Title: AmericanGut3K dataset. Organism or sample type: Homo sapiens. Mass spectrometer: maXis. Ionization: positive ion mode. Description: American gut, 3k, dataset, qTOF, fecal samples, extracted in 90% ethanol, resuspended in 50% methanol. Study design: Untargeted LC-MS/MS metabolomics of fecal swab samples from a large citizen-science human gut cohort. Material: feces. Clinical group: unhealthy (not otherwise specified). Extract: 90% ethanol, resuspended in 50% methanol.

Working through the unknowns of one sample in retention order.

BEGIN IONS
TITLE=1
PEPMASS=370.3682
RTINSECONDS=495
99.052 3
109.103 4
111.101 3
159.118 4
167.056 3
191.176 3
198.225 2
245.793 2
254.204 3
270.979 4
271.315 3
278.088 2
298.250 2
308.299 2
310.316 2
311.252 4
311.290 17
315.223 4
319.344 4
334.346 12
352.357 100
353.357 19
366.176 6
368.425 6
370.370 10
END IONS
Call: The ion is C23H48NO2+. This scan alone may not settle the call. (p = 0.93).
Peak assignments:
334.346 C23H44N+ loss of 2 H2O
352.357 C23H46NO+ loss of H2O
370.370 C23H48NO2+ precursor

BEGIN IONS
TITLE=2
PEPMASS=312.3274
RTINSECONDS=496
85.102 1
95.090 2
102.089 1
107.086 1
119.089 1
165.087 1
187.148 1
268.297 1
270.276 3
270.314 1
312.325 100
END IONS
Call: Best ion formula, uncertain: C20H42NO+. This scan alone may not settle the call.

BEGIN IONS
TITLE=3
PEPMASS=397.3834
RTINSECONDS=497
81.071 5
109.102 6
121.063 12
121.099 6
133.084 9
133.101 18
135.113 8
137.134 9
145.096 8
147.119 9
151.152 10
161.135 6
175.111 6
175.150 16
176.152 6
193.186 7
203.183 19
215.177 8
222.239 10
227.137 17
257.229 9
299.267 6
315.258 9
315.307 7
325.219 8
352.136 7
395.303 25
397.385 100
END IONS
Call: Low-mass fragments fit 145.096 C6H13N2O2+, 133.101 C10H13+, 109.102 C8H13+.

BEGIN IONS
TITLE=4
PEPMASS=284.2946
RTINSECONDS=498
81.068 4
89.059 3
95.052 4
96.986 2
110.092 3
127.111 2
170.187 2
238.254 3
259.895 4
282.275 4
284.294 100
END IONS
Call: Ion C18H38NO+, likely [M+H]+ of C18H37NO; structure open.

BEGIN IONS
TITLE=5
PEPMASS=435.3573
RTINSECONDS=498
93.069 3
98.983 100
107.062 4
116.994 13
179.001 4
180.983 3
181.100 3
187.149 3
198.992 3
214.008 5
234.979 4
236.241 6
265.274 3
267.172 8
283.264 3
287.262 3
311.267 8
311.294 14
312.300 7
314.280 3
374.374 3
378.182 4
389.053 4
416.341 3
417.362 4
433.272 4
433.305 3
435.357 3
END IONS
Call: Tentatively didodecyl hydrogen phosphate, CCCCCCCCCCCCOP(=O)(O)OCCCCCCCCCCCC or a related isomer (C24H51O4P, [M+H]+). Likely class: Organic phosphoric acids and derivatives. (p = 0.61).
Peak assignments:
98.983 H4O4P+
267.172 C12H28O4P+
435.357 C24H52O4P+ precursor
Candidates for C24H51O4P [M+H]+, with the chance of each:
didodecyl hydrogen phosphate, CCCCCCCCCCCCOP(=O)(O)OCCCCCCCCCCCC (61%)
Tris(2-ethylhexyl)phosphate, CCCCC(CC)COP(=O)(OCC(CC)CCCC)OCC(CC)CCCC (5%)
something else (34%)

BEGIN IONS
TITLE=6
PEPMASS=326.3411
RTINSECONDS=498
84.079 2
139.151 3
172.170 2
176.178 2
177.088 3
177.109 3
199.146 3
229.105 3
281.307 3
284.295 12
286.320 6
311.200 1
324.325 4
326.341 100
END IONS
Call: Best ion formula, uncertain: C21H44NO+.

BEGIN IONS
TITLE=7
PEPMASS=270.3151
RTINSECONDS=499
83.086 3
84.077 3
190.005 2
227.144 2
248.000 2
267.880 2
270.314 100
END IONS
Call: The ion is C18H40N+.

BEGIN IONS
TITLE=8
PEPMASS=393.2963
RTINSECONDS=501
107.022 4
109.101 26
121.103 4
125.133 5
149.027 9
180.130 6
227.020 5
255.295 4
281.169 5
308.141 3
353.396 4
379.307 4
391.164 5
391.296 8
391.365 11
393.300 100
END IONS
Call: Low-mass fragments fit 125.133 C9H17+, 109.101 C8H13+.

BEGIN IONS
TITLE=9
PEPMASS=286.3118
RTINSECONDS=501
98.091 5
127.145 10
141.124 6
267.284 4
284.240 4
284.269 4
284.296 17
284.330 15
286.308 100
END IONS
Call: Best ion formula, uncertain: C18H40NO+. This scan alone may not settle the call.

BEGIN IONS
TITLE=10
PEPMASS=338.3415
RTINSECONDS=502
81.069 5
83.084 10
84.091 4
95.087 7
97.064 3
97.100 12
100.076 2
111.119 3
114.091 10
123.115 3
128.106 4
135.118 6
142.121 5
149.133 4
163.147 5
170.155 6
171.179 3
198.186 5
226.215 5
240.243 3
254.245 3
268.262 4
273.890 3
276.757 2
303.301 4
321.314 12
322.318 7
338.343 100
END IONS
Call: The ion is C22H44NO+. This scan alone may not settle the call.

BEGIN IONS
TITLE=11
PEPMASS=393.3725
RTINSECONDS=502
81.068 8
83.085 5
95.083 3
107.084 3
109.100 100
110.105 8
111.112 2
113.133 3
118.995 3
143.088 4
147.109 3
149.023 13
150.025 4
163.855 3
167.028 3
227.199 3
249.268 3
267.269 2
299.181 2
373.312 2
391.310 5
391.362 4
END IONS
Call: The ion is C26H49O2+. This scan alone may not settle the call. (p = 0.90).
Peak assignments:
83.085 C6H11+
109.100 C8H13+

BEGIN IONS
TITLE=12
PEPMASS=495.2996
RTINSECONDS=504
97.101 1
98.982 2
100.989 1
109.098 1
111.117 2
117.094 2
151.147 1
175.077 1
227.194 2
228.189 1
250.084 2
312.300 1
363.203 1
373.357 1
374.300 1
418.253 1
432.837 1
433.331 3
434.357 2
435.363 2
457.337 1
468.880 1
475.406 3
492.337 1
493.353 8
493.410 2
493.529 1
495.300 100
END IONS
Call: Best ion formula, uncertain: C31H40N2NaO2+. Another ion of the same compound would help confirm this.

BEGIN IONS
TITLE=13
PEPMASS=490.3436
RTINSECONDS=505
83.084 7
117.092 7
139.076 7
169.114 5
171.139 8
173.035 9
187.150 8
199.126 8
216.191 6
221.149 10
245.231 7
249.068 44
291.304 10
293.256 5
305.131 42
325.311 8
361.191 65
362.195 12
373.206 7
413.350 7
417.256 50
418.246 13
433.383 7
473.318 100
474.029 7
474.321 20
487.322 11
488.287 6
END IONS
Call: Best ion formula, uncertain: C31H44N3O2+. (p = 0.84).
Peak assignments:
117.092 C6H13O2+
139.076 C8H11O2+
171.139 C10H19O2+
291.304 C21H39+
361.191 C23H25N2O2+
418.246 C26H32N3O2+ loss of C5H12
473.318 C31H41N2O2+ loss of NH3

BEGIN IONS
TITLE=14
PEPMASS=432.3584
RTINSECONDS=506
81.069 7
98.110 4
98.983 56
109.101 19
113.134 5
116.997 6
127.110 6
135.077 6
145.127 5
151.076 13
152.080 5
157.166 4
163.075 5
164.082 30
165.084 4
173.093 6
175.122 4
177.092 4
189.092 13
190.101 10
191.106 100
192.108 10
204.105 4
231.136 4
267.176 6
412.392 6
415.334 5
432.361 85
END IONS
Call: Low-mass fragments fit 109.101 C8H13+, 81.069 C6H9+.

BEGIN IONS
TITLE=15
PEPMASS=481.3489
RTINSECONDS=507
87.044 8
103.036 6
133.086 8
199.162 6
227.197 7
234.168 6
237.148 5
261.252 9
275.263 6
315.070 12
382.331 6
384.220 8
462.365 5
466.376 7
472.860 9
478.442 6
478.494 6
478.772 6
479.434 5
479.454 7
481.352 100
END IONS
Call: Best ion formula, uncertain: C26H50NaO6+. Another ion of the same compound would help confirm this.

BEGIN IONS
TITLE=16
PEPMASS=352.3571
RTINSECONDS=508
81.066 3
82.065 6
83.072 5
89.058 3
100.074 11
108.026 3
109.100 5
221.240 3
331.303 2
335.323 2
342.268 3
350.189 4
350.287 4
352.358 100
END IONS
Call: Best ion formula, uncertain: C23H46NO+. This scan alone may not settle the call.

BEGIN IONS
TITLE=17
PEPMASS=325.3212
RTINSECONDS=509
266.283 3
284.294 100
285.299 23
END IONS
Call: Best ion formula, uncertain: C20H41N2O+. This scan alone may not settle the call. (p = 0.84).
Peak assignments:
284.294 C18H38NO+ loss of C2H3N

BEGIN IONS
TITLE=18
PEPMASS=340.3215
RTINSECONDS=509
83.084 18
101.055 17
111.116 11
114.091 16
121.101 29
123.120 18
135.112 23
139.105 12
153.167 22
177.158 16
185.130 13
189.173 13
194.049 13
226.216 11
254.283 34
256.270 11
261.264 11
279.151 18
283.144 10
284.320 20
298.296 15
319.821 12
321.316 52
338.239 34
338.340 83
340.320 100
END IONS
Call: Low-mass fragments fit 135.112 C5H15N2O2+, 121.101 C9H13+, 111.116 C8H15+.

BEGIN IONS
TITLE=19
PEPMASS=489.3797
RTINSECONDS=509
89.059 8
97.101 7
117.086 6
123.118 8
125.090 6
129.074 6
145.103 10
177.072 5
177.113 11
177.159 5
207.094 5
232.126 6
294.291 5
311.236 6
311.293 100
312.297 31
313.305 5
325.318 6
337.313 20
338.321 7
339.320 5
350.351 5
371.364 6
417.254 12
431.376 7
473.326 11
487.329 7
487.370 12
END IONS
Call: The ion is C27H53O7+. This scan alone may not settle the call. (p = 0.96).
Peak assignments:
97.101 C7H13+
311.293 C20H39O2+
